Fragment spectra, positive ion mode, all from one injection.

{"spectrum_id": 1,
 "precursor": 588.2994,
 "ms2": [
  {"mz": 588.299, "RelativeIntensity": 20, "assignment": "precursor"},
  {"mz": 392.179, "RelativeIntensity": 9},
  {"mz": 374.169, "RelativeIntensity": 10},
  {"mz": 327.172, "RelativeIntensity": 10},
  {"mz": 326.169, "RelativeIntensity": 58},
  {"mz": 298.174, "RelativeIntensity": 4},
  {"mz": 264.140, "RelativeIntensity": 17},
  {"mz": 263.137, "RelativeIntensity": 100},
  {"mz": 229.116, "RelativeIntensity": 4},
  {"mz": 227.101, "RelativeIntensity": 3},
  {"mz": 210.093, "RelativeIntensity": 3},
  {"mz": 209.091, "RelativeIntensity": 26, "assignment": "C10H13N2O3+"},
  {"mz": 199.106, "RelativeIntensity": 4},
  {"mz": 198.130, "RelativeIntensity": 8},
  {"mz": 197.127, "RelativeIntensity": 75, "assignment": "C10H17N2O2+"},
  {"mz": 181.096, "RelativeIntensity": 20},
  {"mz": 170.135, "RelativeIntensity": 12},
  {"mz": 169.132, "RelativeIntensity": 99, "assignment": "C9H17N2O+"},
  {"mz": 167.088, "RelativeIntensity": 3},
  {"mz": 166.085, "RelativeIntensity": 30},
  {"mz": 120.080, "RelativeIntensity": 8, "assignment": "C8H10N+"},
  {"mz": 70.066, "RelativeIntensity": 14, "assignment": "C4H8N+"}
]}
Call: [M+H]+ of C29H41N5O8; probably CC(C)C(NC(=O)C1CCCN1)C(=O)NC(CCC(=O)O)C(=O)N1CCCC1C(=O)NC(Cc1ccccc1)C(=O)O or a near isomer. Likely class: Polypeptides. Confidence 0.80. Retention 3.3 min.
Ranked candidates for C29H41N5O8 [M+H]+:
CC(C)C(NC(=O)C1CCCN1)C(=O)NC(CCC(=O)O)C(=O)N1CCCC1C(=O)NC(Cc1ccccc1)C(=O)O, p=80%
none of these, p=20%

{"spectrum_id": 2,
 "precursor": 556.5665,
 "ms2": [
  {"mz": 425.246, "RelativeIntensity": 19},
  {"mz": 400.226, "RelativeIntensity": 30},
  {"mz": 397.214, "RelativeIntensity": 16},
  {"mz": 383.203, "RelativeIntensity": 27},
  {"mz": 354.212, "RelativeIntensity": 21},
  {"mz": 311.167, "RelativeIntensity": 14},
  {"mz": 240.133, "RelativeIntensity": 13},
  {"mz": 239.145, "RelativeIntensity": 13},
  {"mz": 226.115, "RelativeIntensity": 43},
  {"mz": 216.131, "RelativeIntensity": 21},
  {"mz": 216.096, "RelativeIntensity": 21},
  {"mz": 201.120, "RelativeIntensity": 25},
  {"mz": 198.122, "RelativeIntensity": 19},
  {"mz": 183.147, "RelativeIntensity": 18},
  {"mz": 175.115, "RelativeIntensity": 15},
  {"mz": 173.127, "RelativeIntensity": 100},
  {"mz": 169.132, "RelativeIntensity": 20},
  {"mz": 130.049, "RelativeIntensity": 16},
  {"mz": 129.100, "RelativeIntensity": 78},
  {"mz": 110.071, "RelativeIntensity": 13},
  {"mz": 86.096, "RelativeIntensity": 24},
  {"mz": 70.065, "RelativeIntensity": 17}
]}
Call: By mass alone: 86.096 C5H12N+, 70.065 C4H8N+. Commonly read as 86.096 (leucine or isoleucine immonium), 70.065 (proline immonium), though other structures fit. Retention 3.2 min.

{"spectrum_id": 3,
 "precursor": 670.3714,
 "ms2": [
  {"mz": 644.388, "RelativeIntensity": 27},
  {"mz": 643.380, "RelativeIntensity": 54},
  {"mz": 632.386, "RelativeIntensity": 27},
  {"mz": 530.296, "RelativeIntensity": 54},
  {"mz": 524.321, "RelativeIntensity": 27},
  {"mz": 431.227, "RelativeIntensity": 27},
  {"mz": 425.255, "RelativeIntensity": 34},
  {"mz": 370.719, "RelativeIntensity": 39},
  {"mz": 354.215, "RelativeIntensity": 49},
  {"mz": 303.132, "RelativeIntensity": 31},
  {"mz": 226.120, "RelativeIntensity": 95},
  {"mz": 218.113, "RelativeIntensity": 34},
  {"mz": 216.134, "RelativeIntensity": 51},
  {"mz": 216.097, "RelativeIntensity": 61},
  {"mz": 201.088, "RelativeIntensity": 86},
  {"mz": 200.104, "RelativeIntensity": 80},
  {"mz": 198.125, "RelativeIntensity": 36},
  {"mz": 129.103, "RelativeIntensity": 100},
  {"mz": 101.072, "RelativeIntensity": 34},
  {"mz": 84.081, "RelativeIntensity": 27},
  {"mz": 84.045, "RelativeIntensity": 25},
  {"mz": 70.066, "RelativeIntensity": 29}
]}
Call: By mass alone: 129.103 C6H13N2O+, 101.072 C4H9N2O+, 84.081 C5H10N+, 84.045 C4H6NO+, 70.066 C4H8N+. Commonly read as 84.081 (lysine or pipecolate immonium), 84.045 (glutamate or glutamine fragment), 70.066 (proline immonium), though other structures fit. Retention 3.4 min.

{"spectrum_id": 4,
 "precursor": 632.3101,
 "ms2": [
  {"mz": 437.224, "RelativeIntensity": 23, "assignment": "C17H33N4O9+"},
  {"mz": 436.224, "RelativeIntensity": 100},
  {"mz": 408.229, "RelativeIntensity": 34, "assignment": "C24H30N3O3+"},
  {"mz": 395.688, "RelativeIntensity": 27},
  {"mz": 375.182, "RelativeIntensity": 15},
  {"mz": 355.155, "RelativeIntensity": 39},
  {"mz": 323.142, "RelativeIntensity": 28, "assignment": "C24H19O+"},
  {"mz": 305.131, "RelativeIntensity": 14},
  {"mz": 266.121, "RelativeIntensity": 33},
  {"mz": 262.100, "RelativeIntensity": 47},
  {"mz": 245.073, "RelativeIntensity": 25, "assignment": "C4H13N4O8+"},
  {"mz": 235.116, "RelativeIntensity": 22, "assignment": "C10H19O6+"},
  {"mz": 228.048, "RelativeIntensity": 24},
  {"mz": 226.116, "RelativeIntensity": 33},
  {"mz": 203.063, "RelativeIntensity": 23},
  {"mz": 202.081, "RelativeIntensity": 15, "assignment": "C7H12N3O4+"},
  {"mz": 183.109, "RelativeIntensity": 17, "assignment": "C4H15N4O4+"},
  {"mz": 148.057, "RelativeIntensity": 20},
  {"mz": 129.100, "RelativeIntensity": 22},
  {"mz": 110.069, "RelativeIntensity": 18},
  {"mz": 102.054, "RelativeIntensity": 17},
  {"mz": 86.095, "RelativeIntensity": 19, "assignment": "C5H12N+"}
]}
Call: Ion formula probably C27H46N5O12+. A better scan would help confirm this. Confidence 0.71. Retention 3.2 min.

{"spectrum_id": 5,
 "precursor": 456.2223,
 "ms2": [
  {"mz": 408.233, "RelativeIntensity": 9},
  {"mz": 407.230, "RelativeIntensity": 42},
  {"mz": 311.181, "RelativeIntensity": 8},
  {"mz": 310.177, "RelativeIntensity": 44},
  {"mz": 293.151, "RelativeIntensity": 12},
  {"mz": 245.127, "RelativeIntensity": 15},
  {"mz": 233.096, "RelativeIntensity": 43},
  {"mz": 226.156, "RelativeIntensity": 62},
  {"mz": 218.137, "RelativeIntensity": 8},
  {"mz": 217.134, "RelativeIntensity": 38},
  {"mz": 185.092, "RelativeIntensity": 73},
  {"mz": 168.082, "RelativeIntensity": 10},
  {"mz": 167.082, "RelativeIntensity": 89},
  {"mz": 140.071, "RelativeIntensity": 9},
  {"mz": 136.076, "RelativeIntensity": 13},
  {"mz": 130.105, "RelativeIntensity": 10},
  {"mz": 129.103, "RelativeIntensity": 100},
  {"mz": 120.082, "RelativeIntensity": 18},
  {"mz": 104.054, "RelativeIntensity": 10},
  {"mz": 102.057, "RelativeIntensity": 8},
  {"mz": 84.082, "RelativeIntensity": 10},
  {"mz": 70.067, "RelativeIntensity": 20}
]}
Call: By mass alone: 140.071 C7H10NO2+, 120.082 C8H10N+, 84.082 C5H10N+. Commonly read as 120.082 (phenylalanine immonium), though other structures fit. Retention 3.4 min.

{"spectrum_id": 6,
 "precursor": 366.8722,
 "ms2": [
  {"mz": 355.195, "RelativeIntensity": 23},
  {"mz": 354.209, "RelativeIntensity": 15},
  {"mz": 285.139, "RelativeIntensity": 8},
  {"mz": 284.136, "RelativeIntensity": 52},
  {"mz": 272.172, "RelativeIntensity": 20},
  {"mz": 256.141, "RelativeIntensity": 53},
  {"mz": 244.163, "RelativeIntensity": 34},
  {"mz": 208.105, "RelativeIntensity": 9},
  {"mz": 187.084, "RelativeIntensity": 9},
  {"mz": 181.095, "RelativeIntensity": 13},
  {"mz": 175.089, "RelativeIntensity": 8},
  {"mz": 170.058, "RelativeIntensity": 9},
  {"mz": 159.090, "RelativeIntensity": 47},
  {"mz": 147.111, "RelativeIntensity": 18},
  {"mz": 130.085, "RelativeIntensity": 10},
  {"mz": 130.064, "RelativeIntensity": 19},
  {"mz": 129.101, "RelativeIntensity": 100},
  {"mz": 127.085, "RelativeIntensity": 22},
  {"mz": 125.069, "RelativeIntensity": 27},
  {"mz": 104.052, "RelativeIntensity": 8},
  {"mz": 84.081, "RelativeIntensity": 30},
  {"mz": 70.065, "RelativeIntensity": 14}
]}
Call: By mass alone: 84.081 C5H10N+, 70.065 C4H8N+. Commonly read as 84.081 (lysine or pipecolate immonium), though other structures fit. Retention 3.0 min.

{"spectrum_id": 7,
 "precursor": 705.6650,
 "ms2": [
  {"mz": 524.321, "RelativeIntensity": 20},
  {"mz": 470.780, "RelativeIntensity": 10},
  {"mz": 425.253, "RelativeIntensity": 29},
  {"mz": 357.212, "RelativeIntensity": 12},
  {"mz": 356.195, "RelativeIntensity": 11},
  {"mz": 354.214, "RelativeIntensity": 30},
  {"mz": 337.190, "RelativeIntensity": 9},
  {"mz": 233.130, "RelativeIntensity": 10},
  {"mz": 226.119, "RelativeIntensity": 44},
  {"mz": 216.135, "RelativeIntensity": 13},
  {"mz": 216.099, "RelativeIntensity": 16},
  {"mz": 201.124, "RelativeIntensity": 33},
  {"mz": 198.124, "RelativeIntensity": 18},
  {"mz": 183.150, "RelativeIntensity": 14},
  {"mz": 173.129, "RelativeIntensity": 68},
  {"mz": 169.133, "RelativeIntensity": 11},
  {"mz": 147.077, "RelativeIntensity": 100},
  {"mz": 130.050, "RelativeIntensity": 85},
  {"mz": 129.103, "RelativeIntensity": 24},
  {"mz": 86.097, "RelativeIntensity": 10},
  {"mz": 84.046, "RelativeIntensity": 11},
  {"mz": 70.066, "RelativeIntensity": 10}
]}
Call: By mass alone: 130.050 C5H8NO3+, 129.103 C6H13N2O+, 86.097 C5H12N+. Retention 3.4 min.

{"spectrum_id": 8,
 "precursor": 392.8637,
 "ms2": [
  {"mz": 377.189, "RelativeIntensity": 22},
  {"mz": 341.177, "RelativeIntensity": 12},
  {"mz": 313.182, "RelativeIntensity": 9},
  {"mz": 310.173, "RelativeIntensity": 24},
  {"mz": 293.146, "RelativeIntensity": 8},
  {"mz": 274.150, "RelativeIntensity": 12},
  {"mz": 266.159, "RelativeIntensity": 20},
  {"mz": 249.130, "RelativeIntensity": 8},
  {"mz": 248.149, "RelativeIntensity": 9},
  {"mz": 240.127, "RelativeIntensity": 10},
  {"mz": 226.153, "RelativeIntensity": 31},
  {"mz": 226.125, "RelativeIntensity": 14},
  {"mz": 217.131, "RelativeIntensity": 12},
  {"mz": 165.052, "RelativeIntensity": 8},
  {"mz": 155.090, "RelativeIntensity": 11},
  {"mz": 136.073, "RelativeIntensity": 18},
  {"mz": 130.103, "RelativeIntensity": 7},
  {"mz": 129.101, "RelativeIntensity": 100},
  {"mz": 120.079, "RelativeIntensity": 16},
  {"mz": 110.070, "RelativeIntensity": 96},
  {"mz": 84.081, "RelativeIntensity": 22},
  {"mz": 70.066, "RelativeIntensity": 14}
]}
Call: By mass alone: 84.081 C5H10N+, 70.066 C4H8N+. Commonly read as 84.081 (lysine or pipecolate immonium), though other structures fit. Retention 3.0 min.

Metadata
Organism: Mus musculus
Mass spectrometer: impact
Preparation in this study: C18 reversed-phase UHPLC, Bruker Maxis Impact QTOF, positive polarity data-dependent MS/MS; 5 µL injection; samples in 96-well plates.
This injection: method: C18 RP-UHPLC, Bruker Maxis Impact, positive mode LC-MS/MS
